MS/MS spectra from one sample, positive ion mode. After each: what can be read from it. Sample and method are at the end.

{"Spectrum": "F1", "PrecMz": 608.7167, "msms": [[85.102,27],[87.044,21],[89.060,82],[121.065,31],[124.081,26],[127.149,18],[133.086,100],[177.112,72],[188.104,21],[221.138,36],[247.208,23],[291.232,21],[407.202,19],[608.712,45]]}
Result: Low-mass fragments fit 127.149 C9H19+, 89.060 C4H9O2+, 87.044 C4H7O2+, 85.102 C6H13+. No confident formula. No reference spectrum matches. Observed at 6.1 min.

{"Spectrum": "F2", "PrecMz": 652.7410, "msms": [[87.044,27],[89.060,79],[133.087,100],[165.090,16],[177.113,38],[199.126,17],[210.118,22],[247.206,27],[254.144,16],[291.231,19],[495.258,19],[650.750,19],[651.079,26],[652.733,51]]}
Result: Low-mass fragments fit 89.060 C4H9O2+, 87.044 C4H7O2+. No confident formula. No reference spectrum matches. Observed at 6.1 min.

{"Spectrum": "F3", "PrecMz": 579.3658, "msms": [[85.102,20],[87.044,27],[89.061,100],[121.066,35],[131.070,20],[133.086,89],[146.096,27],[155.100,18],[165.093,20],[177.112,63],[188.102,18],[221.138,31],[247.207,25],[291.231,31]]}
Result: Low-mass fragments fit 165.093 C10H13O2+, 121.066 C8H9O+, 89.061 C4H9O2+, 87.044 C4H7O2+, 85.102 C6H13+. No confident formula. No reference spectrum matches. Observed at 6.1 min.

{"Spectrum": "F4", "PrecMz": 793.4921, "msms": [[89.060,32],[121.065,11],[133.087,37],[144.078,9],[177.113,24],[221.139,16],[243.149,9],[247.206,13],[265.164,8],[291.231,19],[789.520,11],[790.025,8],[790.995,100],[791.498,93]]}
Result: Low-mass fragments fit 89.060 C4H9O2+. No confident formula. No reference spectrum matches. Observed at 6.2 min.

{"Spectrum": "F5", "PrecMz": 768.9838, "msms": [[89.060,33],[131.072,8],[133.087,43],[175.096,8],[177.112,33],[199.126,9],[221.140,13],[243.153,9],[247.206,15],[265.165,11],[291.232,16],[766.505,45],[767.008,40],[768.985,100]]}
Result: Low-mass fragments fit 131.072 C6H11O3+, 89.060 C4H9O2+. No confident formula. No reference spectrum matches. Observed at 6.2 min.

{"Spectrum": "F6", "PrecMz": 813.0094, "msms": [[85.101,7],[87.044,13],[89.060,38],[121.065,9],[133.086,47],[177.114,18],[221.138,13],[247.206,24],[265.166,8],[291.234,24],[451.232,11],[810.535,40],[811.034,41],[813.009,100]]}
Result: Low-mass fragments fit 89.060 C4H9O2+, 87.044 C4H7O2+, 85.101 C6H13+. No confident formula. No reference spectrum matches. Observed at 6.2 min.

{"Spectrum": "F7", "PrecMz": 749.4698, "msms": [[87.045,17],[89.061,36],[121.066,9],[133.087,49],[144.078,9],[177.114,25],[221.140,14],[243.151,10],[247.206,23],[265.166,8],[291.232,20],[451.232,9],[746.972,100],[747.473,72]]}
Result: Low-mass fragments fit 89.061 C4H9O2+, 87.045 C4H7O2+. No confident formula. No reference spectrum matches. Observed at 6.2 min.

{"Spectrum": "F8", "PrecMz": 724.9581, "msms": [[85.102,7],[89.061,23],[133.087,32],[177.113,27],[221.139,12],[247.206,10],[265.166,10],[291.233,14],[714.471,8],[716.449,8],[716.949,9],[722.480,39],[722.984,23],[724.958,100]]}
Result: Low-mass fragments fit 89.061 C4H9O2+, 85.102 C6H13+. No confident formula. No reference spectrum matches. Observed at 6.2 min.

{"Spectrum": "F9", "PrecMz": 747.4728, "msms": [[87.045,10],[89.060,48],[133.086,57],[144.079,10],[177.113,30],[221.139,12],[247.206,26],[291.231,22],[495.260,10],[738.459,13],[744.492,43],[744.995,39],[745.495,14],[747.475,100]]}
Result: Low-mass fragments fit 89.060 C4H9O2+, 87.045 C4H7O2+. No confident formula. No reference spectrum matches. Observed at 6.2 min.

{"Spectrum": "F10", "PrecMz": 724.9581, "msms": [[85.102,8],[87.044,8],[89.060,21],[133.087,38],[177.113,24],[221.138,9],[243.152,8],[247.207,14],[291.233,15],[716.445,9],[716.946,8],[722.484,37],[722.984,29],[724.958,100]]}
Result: Low-mass fragments fit 89.060 C4H9O2+, 87.044 C4H7O2+, 85.102 C6H13+. No confident formula. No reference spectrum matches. Observed at 6.2 min.

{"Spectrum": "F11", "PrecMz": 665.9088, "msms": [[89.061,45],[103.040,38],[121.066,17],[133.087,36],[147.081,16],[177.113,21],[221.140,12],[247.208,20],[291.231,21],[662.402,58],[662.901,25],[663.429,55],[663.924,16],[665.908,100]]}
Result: Low-mass fragments fit 121.066 C8H9O+, 103.040 C4H7O3+, 89.061 C4H9O2+. No confident formula. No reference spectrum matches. Observed at 6.2 min.

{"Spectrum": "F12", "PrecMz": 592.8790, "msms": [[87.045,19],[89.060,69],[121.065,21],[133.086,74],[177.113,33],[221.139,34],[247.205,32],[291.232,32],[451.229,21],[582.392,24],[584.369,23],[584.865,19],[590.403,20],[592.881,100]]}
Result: Low-mass fragments fit 89.060 C4H9O2+, 87.045 C4H7O2+. No confident formula. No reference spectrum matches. Observed at 6.2 min.

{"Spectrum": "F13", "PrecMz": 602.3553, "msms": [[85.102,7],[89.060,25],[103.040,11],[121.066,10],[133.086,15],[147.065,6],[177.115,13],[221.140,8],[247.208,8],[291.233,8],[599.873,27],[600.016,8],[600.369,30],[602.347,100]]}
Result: Low-mass fragments fit 121.066 C8H9O+, 103.040 C4H7O3+, 89.060 C4H9O2+, 85.102 C6H13+. No confident formula. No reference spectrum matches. Observed at 6.3 min.

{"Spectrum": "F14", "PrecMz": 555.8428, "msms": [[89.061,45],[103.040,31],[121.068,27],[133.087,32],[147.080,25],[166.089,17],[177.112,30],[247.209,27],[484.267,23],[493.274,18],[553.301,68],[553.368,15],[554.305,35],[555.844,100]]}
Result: Low-mass fragments fit 103.040 C4H7O3+. No confident formula. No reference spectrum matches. Observed at 6.3 min.

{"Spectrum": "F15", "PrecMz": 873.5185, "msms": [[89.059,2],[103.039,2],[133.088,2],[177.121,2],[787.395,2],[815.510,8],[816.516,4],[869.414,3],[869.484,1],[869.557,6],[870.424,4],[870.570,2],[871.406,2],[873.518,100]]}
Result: Low-mass fragments fit 103.039 C4H7O3+. No confident formula. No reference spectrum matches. Observed at 6.3 min.

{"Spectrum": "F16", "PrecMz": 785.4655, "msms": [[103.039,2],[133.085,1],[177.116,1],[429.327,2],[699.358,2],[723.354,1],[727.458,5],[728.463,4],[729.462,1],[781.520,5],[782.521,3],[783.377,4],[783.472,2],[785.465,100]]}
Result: Low-mass fragments fit 103.039 C4H7O3+. No confident formula. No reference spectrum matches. Observed at 6.3 min.

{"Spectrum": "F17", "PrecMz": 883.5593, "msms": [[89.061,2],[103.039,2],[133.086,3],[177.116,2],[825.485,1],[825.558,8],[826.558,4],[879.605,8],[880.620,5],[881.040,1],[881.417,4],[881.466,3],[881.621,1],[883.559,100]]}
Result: Low-mass fragments fit 103.039 C4H7O3+, 89.061 C4H9O2+. No confident formula. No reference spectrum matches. Observed at 6.5 min.

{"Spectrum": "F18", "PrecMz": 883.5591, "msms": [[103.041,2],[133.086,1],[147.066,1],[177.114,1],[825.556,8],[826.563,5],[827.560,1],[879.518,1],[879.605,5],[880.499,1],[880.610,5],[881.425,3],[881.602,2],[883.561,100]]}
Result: Best ion formula, uncertain: C42H84NaO17+. Another ion of the same compound would help confirm this. Observed at 6.5 min.

{"Spectrum": "F19", "PrecMz": 834.5784, "msms": [[87.045,5,"C4H7O2+"],[89.060,13,"C4H9O2+"],[99.118,4],[103.040,24,"C4H7O3+"],[117.092,4,"C6H13O2+"],[133.088,14],[147.066,10,"C6H11O4+"],[177.110,7],[191.087,5,"C15H11+"],[467.260,6],[781.527,25],[782.526,6,"C39H76NO14+"],[817.550,4,"C40H81O16+"],[834.581,100,"precursor"]]}
Result: Best ion formula, uncertain: C40H84NO16+. A better scan would help confirm this. Observed at 6.5 min.

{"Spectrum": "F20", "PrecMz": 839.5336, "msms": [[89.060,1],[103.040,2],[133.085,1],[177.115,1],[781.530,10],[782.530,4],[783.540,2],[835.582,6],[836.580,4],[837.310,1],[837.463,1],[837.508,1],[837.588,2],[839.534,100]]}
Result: Low-mass fragments fit 103.040 C4H7O3+, 89.060 C4H9O2+. No confident formula. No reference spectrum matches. Observed at 6.5 min.

{"Spectrum": "F21", "PrecMz": 790.5533, "msms": [[85.102,8,"C6H13+"],[87.045,5,"C4H7O2+"],[89.060,19,"C4H9O2+"],[103.039,28,"C4H7O3+"],[103.075,5,"C5H11O2+"],[117.093,6],[133.088,13],[147.067,6,"C6H11O4+"],[169.195,4,"C12H25+"],[177.114,6],[669.384,4],[737.502,35],[738.510,8],[790.552,100,"precursor"]]}
Result: Composition C38H80NO15+; not identified further. A better scan would help confirm this. Observed at 6.5 min.

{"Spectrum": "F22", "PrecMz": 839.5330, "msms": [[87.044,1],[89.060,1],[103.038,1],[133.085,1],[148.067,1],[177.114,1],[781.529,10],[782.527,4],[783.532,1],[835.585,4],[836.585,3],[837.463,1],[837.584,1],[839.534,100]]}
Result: Low-mass fragments fit 89.060 C4H9O2+, 87.044 C4H7O2+. No confident formula. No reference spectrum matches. Observed at 6.5 min.

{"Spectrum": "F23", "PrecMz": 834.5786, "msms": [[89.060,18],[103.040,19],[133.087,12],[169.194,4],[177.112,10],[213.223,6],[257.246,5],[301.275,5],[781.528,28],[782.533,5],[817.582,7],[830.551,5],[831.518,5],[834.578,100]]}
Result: Low-mass fragments fit 103.040 C4H7O3+, 89.060 C4H9O2+. No confident formula. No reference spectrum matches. Observed at 6.5 min.

{"Spectrum": "F24", "PrecMz": 746.5261, "msms": [[85.101,2,"C6H13+"],[87.043,2],[89.060,8,"C4H9O2+"],[103.039,11,"C4H7O3+"],[133.087,3],[147.064,3],[177.112,4],[257.246,3],[301.275,2,"C18H37O3+"],[693.477,13],[694.483,3],[729.496,3],[730.504,4],[746.526,100,"precursor"]]}
Result: Composition C36H76NO14+; not identified further. Class: Carboxylic acids and derivatives. Observed at 6.5 min.

{"Spectrum": "F25", "PrecMz": 790.5529, "msms": [[87.044,6,"C4H7O2+"],[89.061,14,"C4H9O2+"],[103.040,27,"C4H7O3+"],[117.092,4,"C6H13O2+"],[131.072,9,"C6H11O3+"],[133.087,19],[147.065,9,"C6H11O4+"],[169.196,6,"C12H25+"],[175.098,5,"C8H15O4+"],[177.111,6],[257.249,4,"C16H33O2+"],[737.502,30],[738.510,6],[790.553,100,"precursor"]]}
Result: Ion C38H80NO15+, likely [M+NH4]+ of C38H76O15; structure open. A better scan would help confirm this. Observed at 6.5 min.
Ranked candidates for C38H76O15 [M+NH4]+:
- CCCCCCCCCCCCOCCOCCOCCOCCOCCOCCOCCOCCOCCOCCOCCOCCOCC(=O)O 30%
- CCCCCCCCCCCCOCCOCCOC(=O)COCCOCCOCCOCCOCCOCCOCCOCCOCCOCCO (in silico) 5%
- other 65%

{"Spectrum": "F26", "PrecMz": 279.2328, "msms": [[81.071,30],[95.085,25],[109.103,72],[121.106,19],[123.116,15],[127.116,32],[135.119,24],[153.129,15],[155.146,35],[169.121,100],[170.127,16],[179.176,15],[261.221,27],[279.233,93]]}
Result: Best ion formula, uncertain: C18H31O2+. A better scan would help confirm this. Observed at 6.5 min.

{"Spectrum": "F27", "PrecMz": 746.5262, "msms": [[87.046,5],[89.060,18,"C4H9O2+"],[103.040,23,"C4H7O3+"],[113.135,3],[133.087,12],[147.064,9],[169.199,5],[191.093,4,"C8H15O5+"],[257.248,5,"C16H33O2+"],[693.473,19],[694.470,3],[729.508,6],[730.487,4],[746.526,100,"precursor"]]}
Result: Best ion formula, uncertain: C36H76NO14+. Observed at 6.5 min.

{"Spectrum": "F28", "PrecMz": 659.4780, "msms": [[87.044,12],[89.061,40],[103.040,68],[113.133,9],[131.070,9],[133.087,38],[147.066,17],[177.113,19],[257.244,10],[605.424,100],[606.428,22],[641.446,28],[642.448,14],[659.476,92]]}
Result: Low-mass fragments fit 113.133 C8H17+, 103.040 C4H7O3+, 89.061 C4H9O2+, 87.044 C4H7O2+. No confident formula. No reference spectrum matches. Observed at 6.5 min.

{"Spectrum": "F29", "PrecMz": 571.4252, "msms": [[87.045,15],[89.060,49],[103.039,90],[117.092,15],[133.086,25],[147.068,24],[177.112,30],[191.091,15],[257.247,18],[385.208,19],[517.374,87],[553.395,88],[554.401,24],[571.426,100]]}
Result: Low-mass fragments fit 103.039 C4H7O3+, 89.060 C4H9O2+, 87.045 C4H7O2+. No confident formula. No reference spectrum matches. Observed at 6.5 min.

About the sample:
Organism: Homo sapiens
Instrument: maXis
Study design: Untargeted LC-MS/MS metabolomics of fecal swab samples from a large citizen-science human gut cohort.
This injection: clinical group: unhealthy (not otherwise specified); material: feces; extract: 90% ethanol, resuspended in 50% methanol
Dataset: AmericanGut3K dataset
